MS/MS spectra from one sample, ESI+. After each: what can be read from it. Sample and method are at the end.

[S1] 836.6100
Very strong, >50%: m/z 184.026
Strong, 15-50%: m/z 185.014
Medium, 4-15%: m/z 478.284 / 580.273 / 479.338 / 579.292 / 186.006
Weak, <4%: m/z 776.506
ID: Ion formula probably C48H85NO8P+. What was isolated is the M+2 isotope of that ion. Elutes at 20.1 min.

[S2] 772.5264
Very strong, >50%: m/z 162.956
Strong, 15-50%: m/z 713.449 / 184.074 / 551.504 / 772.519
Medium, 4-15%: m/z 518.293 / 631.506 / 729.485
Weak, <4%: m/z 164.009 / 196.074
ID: Tentatively the lipid PE O-38:6 (C43H76NO7P, [M+Na]+). Another ion of the same compound would help confirm this. Elutes at 20.1 min.
Assigned peaks: 772.519 = C43H76NNaO7P+ precursor; 729.485 = C41H71NaO7P+ (loss of C2H5N); 631.506 = C41H68NaO3+; 551.504 = C35H67O4+

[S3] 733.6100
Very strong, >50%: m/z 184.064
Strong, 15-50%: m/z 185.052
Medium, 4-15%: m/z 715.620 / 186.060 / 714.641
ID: Ion formula probably C42H86O7P+. This scan alone may not settle the call. Elutes at 20.2 min.

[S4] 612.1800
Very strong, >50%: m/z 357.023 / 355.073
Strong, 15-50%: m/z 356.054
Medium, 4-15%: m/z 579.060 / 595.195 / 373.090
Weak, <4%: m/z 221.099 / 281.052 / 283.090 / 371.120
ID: Likely siloxane background ion. This scan alone may not settle the call. Elutes at 20.3 min.

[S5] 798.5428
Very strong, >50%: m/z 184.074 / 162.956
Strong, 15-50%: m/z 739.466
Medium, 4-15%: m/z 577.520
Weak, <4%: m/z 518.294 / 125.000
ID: Likely formula C42H82NO8P ([M+K]+, ion C42H82KNO8P+). Class: Glycerophospholipids. Elutes at 20.4 min.
Assigned peaks: 739.466 = C39H73KO8P+ (loss of C3H9N); 577.520 = C37H69O4+; 162.956 = C2H5KO4P+

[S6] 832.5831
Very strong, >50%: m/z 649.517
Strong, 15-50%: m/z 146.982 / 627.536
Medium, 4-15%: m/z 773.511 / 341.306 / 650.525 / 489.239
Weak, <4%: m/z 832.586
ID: Tentatively the lipid PC 38:4 (C46H84NO8P, [M+Na]+). Elutes at 20.5 min.
Assigned peaks: 832.586 = C46H84NNaO8P+ precursor; 773.511 = C43H75NaO8P+ (loss of C3H9N); 650.525 = C37H74NNaO4P+; 627.536 = C41H71O4+; 489.239 = C25H39NaO6P+; 341.306 = C21H41O3+; 146.982 = C2H5NaO4P+

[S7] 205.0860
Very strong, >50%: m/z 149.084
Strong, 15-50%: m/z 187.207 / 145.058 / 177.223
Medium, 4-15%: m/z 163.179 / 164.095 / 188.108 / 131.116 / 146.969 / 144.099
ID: Ion formula probably C12H13O3+. This scan alone may not settle the call. Much of the strong signal is not assigned to this ion. Elutes at 20.8 min.

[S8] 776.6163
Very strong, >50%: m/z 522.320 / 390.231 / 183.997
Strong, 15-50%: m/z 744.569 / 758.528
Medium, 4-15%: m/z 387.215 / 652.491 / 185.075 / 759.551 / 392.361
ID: Probably PC 35:0, C43H86NO8P, as [M+H]+. This scan alone may not settle the call. Elutes at 20.9 min.
Assigned peaks: 652.491 = C34H71NO8P+; 522.320 = C25H49NO8P+; 390.231 = C23H35O3P+•; 387.215 = C16H36O8P+

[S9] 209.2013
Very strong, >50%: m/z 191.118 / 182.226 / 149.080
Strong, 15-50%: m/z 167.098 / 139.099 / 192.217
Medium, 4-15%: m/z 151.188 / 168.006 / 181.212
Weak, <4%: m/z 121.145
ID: Composition C13H25N2+; not identified further. This scan alone may not settle the call. Elutes at 20.9 min.

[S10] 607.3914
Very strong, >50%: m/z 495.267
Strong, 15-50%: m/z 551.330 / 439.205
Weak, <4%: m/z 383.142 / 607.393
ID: Likely formula C38H55O4P ([M+H]+, ion C38H56O4P+). Class: Organic phosphoric acids and derivatives. Elutes at 21.0 min.
Assigned peaks: 607.393 = C38H56O4P+ precursor; 551.330 = C34H48O4P+ (loss of C4H8); 495.267 = C30H40O4P+; 439.205 = C26H32O4P+
Chance of each structure for C38H55O4P [M+H]+: CC(C)(C)c1ccc(OP(=O)(Oc2ccc(C(C)(C)C)cc2C(C)(C)C)Oc2ccc(C(C)(C)C)cc2C(C)(C)C)cc1 (in silico) 0.16; (2-tert-butylphenyl) bis(2,4-ditert-butylphenyl) phosphate, CC(C)(C)c1ccc(OP(=O)(Oc2ccccc2C(C)(C)C)Oc2ccc(C(C)(C)C)cc2C(C)(C)C)c(C(C)(C)C)c1 0.04; other 0.80

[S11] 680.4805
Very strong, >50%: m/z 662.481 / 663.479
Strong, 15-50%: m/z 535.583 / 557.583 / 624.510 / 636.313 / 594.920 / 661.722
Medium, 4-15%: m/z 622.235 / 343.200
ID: Ion formula probably C42H67NO4P+. Another ion of the same compound would help confirm this. Elutes at 21.0 min.

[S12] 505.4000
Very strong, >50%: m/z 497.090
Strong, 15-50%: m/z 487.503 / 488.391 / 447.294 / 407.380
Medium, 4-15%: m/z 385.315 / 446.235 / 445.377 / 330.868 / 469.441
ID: Ion formula probably C30H53N2O4+. This scan alone may not settle the call. Much of the strong signal is not assigned to this ion. Elutes at 21.2 min.

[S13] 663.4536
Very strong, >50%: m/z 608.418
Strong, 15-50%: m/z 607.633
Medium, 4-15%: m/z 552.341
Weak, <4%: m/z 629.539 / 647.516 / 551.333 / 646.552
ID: Composition C42H64O4P+; not identified further. This scan alone may not settle the call. Elutes at 21.3 min.

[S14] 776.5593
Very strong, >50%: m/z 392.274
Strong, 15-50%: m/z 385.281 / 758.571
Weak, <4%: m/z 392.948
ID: Ion formula probably C45H79NO7P+. This scan alone may not settle the call. Elutes at 21.3 min.

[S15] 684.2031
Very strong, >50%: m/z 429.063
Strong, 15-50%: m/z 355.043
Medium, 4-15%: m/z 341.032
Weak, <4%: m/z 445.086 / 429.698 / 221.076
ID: Likely siloxane background ion. This scan alone may not settle the call. Elutes at 21.6 min.

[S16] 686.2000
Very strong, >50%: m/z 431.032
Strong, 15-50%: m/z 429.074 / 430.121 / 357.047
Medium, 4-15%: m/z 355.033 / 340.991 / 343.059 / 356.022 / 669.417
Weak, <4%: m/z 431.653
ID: Likely siloxane background ion. This scan alone may not settle the call. Elutes at 21.6 min.

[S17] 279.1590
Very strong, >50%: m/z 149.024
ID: Likely formula C16H22O4 ([M+H]+, ion C16H23O4+). Class: Benzene and substituted derivatives. Elutes at 21.6 min.
Assigned peaks: 149.024 = C8H5O3+
Chance of each structure for C16H22O4 [M+H]+: Diisobutyl phthalate, CC(C)COC(=O)c1ccccc1C(=O)OCC(C)C 0.30; Dibutyl phthalate, CCCCOC(=O)c1ccccc1C(=O)OCCCC 0.07; Octyl hydrogen phthalate, CCCCCCCCOC(=O)c1ccccc1C(=O)O 0.07; other 0.56

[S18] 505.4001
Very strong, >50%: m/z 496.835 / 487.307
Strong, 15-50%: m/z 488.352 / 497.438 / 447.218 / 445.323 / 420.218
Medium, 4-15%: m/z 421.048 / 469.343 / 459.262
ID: Ion formula probably C30H53N2O4+. This scan alone may not settle the call. Much of the strong signal is not assigned to this ion. Elutes at 21.7 min.

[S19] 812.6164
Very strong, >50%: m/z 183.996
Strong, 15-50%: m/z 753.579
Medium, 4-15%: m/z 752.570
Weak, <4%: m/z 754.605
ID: Composition C46H87NO8P+; not identified further. This scan alone may not settle the call. Elutes at 21.7 min.

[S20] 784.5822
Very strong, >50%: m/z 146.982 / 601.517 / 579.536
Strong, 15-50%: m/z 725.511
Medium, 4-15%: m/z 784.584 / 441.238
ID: Ion formula probably C42H84NNaO8P+. Class: Glycerophospholipids. Elutes at 21.8 min.
Assigned peaks: 784.584 = C42H84NNaO8P+ precursor; 725.511 = C39H75NaO8P+ (loss of C3H9N); 601.517 = C37H70NaO4+; 579.536 = C37H71O4+; 441.238 = C21H39NaO6P+; 146.982 = C2H5NaO4P+

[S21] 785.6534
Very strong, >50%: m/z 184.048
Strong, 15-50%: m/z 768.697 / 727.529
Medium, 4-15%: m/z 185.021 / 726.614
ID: Ion formula probably C45H90N2O6P+. This scan alone may not settle the call. Elutes at 21.9 min.

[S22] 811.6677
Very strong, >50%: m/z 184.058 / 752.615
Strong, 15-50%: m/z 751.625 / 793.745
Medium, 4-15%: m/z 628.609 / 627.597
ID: Ion formula probably C47H92N2O6P+. This scan alone may not settle the call. Much of the strong signal is not assigned to this ion. Elutes at 22.0 min.

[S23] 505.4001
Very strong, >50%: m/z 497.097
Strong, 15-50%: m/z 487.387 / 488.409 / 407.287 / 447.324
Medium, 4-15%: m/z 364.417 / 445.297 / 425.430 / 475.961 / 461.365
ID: Ion formula probably C30H53N2O4+. This scan alone may not settle the call. Elutes at 22.1 min.

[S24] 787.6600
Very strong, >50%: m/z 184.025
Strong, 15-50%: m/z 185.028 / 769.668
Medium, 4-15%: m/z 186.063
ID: Ion formula probably C45H90N2O6P+. What was isolated is the M+2 isotope of that ion. Elutes at 22.1 min.

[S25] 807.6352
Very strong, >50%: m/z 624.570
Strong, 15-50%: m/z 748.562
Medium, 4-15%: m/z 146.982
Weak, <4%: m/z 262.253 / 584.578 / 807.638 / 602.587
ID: Tentatively the lipid SM 40:2;O2 (C45H89N2O6P, [M+Na]+). Elutes at 22.1 min.
Assigned peaks: 807.638 = C45H89N2NaO6P+ precursor; 748.562 = C42H80NNaO6P+ (loss of C3H9N); 146.982 = C2H5NaO4P+

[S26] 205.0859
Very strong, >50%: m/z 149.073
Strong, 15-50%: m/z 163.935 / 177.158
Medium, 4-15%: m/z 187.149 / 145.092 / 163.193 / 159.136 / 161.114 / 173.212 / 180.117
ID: Ion formula probably C12H13O3+. This scan alone may not settle the call. Much of the strong signal is not assigned to this ion. Elutes at 22.2 min.

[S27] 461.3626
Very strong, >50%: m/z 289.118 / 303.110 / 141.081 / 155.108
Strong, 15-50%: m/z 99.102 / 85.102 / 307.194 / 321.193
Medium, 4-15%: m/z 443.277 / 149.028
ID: Composition C29H49O4+; not identified further. This scan alone may not settle the call. Much of the strong signal is not assigned to this ion. Elutes at 22.2 min.

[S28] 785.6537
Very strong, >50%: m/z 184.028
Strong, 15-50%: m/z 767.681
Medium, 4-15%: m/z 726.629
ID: Ion formula probably C45H90N2O6P+. Elutes at 22.3 min.
Assigned peaks: 184.028 = C8H9O3P+•

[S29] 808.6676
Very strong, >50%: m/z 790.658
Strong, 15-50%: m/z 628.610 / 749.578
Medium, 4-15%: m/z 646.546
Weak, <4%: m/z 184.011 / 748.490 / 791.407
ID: Probably HexCer 42:3;O2, C48H89NO8, as [M+H]+. Elutes at 22.4 min.
Assigned peaks: 790.658 = C48H88NO7+ (loss of H2O)

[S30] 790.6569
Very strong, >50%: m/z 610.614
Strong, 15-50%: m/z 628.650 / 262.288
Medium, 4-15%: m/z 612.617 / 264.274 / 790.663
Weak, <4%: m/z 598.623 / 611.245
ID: Tentatively the lipid HexCer 42:3;O2 (C48H89NO8, [M+H-H2O]+). This scan alone may not settle the call. Elutes at 22.4 min.
Assigned peaks: 790.663 = C48H88NO7+ precursor; 610.614 = C39H80NO3+

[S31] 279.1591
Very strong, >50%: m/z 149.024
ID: Likely formula C16H22O4 ([M+H]+, ion C16H23O4+). Class: Benzene and substituted derivatives. Elutes at 22.5 min.
Assigned peaks: 149.024 = C8H5O3+
Chance of each structure for C16H22O4 [M+H]+: Dibutyl phthalate, CCCCOC(=O)c1ccccc1C(=O)OCCCC 0.30; Diisobutyl phthalate, CC(C)COC(=O)c1ccccc1C(=O)OCC(C)C 0.07; Octyl hydrogen phthalate, CCCCCCCCOC(=O)c1ccccc1C(=O)O 0.06; other 0.57

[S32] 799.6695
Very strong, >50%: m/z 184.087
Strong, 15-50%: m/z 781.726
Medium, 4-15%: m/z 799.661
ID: Composition C46H92N2O6P+; not identified further. This scan alone may not settle the call. Elutes at 22.5 min.

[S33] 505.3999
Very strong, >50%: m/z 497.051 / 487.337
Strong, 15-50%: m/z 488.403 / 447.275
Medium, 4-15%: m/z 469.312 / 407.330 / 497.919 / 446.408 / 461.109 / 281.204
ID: Ion formula probably C30H53N2O4+. This scan alone may not settle the call. Much of the strong signal is not assigned to this ion. Elutes at 22.6 min.

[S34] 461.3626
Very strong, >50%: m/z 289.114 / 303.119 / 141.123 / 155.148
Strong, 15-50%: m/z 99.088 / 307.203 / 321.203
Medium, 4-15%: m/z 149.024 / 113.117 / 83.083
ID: Ion formula probably C29H49O4+. This scan alone may not settle the call. Much of the strong signal is not assigned to this ion. Elutes at 22.6 min.

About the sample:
Organism: Homo sapiens
MS platform: LTQ Velos ETD
Preparation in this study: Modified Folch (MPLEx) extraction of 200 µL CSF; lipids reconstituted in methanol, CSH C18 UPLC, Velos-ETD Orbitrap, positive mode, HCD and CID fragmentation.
Sample metadata: material: cerebrospinal fluid; method: lipidomics LC-MS/MS positive mode; clinical group: reference population (no known metabolic disease)
Title: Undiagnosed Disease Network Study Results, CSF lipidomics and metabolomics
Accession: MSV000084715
